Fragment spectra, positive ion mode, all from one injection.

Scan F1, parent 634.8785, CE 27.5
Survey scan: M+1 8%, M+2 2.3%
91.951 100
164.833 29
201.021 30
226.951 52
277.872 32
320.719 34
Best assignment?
Reads as inorganic or metal-containing ion. Eluted at 1466 s.

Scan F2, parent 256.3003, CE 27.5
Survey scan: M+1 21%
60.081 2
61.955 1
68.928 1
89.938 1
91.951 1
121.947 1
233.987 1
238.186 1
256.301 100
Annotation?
Best ion formula, uncertain: C17H38N+. Eluted at 1426 s.

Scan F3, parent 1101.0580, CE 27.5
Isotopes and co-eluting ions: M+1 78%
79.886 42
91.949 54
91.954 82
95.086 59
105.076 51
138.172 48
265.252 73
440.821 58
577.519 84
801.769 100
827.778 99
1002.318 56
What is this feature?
Composition C71H138NO6+; not identified further. A better scan would help confirm this. Some main peaks are unassigned, so the spectrum may be mixed. Eluted at 1412 s.

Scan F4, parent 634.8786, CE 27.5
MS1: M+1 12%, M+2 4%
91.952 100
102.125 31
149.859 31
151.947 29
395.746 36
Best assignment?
Reads as inorganic or metal-containing ion. Eluted at 1409 s.

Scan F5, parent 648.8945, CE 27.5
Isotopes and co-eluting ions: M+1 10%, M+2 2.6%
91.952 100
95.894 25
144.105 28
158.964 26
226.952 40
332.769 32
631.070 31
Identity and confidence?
Reads as inorganic or metal-containing ion. Eluted at 1455 s.

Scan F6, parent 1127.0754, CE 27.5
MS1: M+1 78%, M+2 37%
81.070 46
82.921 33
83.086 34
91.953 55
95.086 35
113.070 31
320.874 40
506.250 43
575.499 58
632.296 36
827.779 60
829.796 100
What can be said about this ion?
Composition C73H140NO6+; not identified further. A better scan would help confirm this. Eluted at 1413 s.

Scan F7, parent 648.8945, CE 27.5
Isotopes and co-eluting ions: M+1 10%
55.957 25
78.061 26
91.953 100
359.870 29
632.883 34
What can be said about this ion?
Reads as inorganic or metal-containing ion. Eluted at 1476 s.

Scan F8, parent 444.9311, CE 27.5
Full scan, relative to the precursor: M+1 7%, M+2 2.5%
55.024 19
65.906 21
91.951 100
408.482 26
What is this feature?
Reads as inorganic or metal-containing ion. Eluted at 1417 s.

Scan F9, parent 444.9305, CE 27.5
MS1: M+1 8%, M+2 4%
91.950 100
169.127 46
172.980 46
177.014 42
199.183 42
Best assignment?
Reads as inorganic or metal-containing ion. A better scan would help confirm this. Eluted at 1461 s.

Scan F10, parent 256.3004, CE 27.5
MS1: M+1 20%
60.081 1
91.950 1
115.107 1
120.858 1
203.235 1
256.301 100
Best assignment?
Composition C17H38N+; not identified further. Eluted at 1448 s.

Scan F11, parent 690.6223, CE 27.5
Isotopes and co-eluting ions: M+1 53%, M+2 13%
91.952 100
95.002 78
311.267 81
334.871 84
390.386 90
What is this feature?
Composition C47H80NO2+; not identified further. A better scan would help confirm this. Some main peaks are unassigned, so the spectrum may be mixed. Eluted at 1426 s.

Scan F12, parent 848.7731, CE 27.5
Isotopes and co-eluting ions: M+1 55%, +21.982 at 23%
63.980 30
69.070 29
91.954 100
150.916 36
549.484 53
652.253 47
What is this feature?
Best ion formula, uncertain: C53H102NO6+. Some main peaks are unassigned, so the spectrum may be mixed. Eluted at 1439 s.

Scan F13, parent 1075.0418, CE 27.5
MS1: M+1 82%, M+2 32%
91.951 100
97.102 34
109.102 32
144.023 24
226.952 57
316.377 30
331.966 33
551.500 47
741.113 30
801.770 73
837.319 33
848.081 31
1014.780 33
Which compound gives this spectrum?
Low-mass fragments fit 109.102 C8H13+, 97.102 C7H13+. No formula scored well. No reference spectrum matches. Eluted at 1409 s.

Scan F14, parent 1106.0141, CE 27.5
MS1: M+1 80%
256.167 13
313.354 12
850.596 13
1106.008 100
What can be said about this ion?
Best ion formula, uncertain: C71H134NaO6+. Another ion of the same compound would help confirm this. Eluted at 1403 s.

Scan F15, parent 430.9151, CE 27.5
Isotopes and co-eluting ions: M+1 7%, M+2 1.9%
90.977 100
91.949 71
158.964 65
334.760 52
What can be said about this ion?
Reads as inorganic or metal-containing ion. Eluted at 1438 s.

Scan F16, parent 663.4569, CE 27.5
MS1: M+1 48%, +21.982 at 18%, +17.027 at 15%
65.079 7
91.952 34
422.208 11
439.206 32 C26H32O4P+
495.268 100 C30H40O4P+
551.332 44 C34H48O4P+
586.004 9
607.398 13 C38H56O4P+ loss of C4H8
647.417 10
Annotation?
Likely Tris(2,4-di-tert-butylphenyl)phosphate, CC(C)(C)c1ccc(OP(=O)(Oc2ccc(C(C)(C)C)cc2C(C)(C)C)Oc2ccc(C(C)(C)C)cc2C(C)(C)C)c(C(C)(C)C)c1 or a close isomer (C42H63O4P, [M+H]+). Likely class: Organic phosphoric acids and derivatives. Eluted at 1430 s.
Possible structures for C42H63O4P [M+H]+ (probability): 39% Tris(2,4-di-tert-butylphenyl)phosphate, CC(C)(C)c1ccc(OP(=O)(Oc2ccc(C(C)(C)C)cc2C(C)(C)C)Oc2ccc(C(C)(C)C)cc2C(C)(C)C)c(C(C)(C)C)c1; 4% tris(3,5-ditert-butylphenyl) phosphate, CC(C)(C)c1cc(OP(=O)(Oc2cc(C(C)(C)C)cc(C(C)(C)C)c2)Oc2cc(C(C)(C)C)cc(C(C)(C)C)c2)cc(C(C)(C)C)c1; 57% something else

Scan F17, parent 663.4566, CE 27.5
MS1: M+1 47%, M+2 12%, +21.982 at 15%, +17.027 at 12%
91.950 29
117.072 8
120.890 9
127.076 9
135.072 9
214.123 9
439.205 27 C26H32O4P+
495.266 100 C30H40O4P+
548.968 9
551.330 44 C34H48O4P+
Identity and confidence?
Likely Tris(2,4-di-tert-butylphenyl)phosphate, CC(C)(C)c1ccc(OP(=O)(Oc2ccc(C(C)(C)C)cc2C(C)(C)C)Oc2ccc(C(C)(C)C)cc2C(C)(C)C)c(C(C)(C)C)c1 or a close isomer (C42H63O4P, [M+H]+). Eluted at 1406 s.
Possible structures for C42H63O4P [M+H]+ (probability): 37% Tris(2,4-di-tert-butylphenyl)phosphate, CC(C)(C)c1ccc(OP(=O)(Oc2ccc(C(C)(C)C)cc2C(C)(C)C)Oc2ccc(C(C)(C)C)cc2C(C)(C)C)c(C(C)(C)C)c1; 4% tris(3,5-ditert-butylphenyl) phosphate, CC(C)(C)c1cc(OP(=O)(Oc2cc(C(C)(C)C)cc(C(C)(C)C)c2)Oc2cc(C(C)(C)C)cc(C(C)(C)C)c2)cc(C(C)(C)C)c1; 59% something else

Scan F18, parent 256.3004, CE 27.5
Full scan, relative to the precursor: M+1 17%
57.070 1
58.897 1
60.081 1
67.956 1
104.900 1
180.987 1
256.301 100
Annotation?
[M]+ of C17H38N; a weak lead is Trimethyltetradecylammonium, CCCCCCCCCCCCCC[N+](C)(C)C or something close to it. Eluted at 1475 s.

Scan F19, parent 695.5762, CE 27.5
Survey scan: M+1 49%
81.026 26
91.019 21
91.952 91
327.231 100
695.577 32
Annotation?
Probably CE 20:4, C47H76O2, as [M+Na]+. A better scan would help confirm this. Eluted at 1471 s.

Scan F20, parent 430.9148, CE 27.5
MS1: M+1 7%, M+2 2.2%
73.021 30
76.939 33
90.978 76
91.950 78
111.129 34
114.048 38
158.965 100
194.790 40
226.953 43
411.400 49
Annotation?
Reads as inorganic or metal-containing ion. Eluted at 1460 s.

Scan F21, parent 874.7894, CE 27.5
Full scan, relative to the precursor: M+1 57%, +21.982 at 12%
61.015 34
69.070 35 C5H9+
91.951 100
95.086 81 C7H11+
290.051 37
575.508 64 C37H67O4+
577.519 87 C37H69O4+
601.520 76 C39H69O4+
Annotation?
Best ion formula, uncertain: C55H104NO6+. A better scan would help confirm this. Eluted at 1470 s.

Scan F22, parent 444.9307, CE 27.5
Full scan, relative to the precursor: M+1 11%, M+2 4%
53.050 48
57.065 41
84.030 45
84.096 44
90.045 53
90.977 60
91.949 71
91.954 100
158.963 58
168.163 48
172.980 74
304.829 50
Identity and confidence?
Reads as inorganic or metal-containing ion. Eluted at 1440 s.

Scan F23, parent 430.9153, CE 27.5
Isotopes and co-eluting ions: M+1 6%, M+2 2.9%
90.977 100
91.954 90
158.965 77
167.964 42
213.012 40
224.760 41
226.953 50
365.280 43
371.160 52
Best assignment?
Reads as inorganic or metal-containing ion. Eluted at 1416 s.

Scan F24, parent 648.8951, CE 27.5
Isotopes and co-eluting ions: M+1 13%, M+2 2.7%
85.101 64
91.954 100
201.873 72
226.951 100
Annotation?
Reads as inorganic or metal-containing ion. Eluted at 1409 s.

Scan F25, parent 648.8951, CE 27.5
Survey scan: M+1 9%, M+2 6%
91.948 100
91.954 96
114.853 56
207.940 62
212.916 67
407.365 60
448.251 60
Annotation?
Reads as inorganic or metal-containing ion. Eluted at 1432 s.

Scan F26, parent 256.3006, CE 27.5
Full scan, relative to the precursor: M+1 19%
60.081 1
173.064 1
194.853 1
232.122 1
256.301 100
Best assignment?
Best ion formula, uncertain: C17H38N+. Eluted at 1403 s.

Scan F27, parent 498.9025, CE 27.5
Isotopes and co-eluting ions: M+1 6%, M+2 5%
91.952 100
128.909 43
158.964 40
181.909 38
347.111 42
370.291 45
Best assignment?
Reads as inorganic or metal-containing ion. Eluted at 1459 s.

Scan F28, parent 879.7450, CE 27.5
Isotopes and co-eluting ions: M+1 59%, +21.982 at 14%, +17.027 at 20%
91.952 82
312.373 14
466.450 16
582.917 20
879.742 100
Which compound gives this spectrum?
Composition C55H100NaO6+; not identified further. Another ion of the same compound would help confirm this. Some main peaks are unassigned, so the spectrum may be mixed. Eluted at 1424 s.

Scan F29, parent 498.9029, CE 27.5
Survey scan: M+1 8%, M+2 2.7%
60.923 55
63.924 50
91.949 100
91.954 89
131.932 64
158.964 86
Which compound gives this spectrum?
Reads as inorganic or metal-containing ion. Eluted at 1406 s.

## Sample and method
Organism: Mus musculus
Mass spectrometer: Thermo Q Exactive Orbitrap
Sample metadata: material: blood plasma; treatment: dimethyl fumarate; medium: control diet; sample source: Plasma; chromatography: Reversed phase; Thermo Acclaim C30 (150 x 2.1mm,3um); diet: ctrl
Data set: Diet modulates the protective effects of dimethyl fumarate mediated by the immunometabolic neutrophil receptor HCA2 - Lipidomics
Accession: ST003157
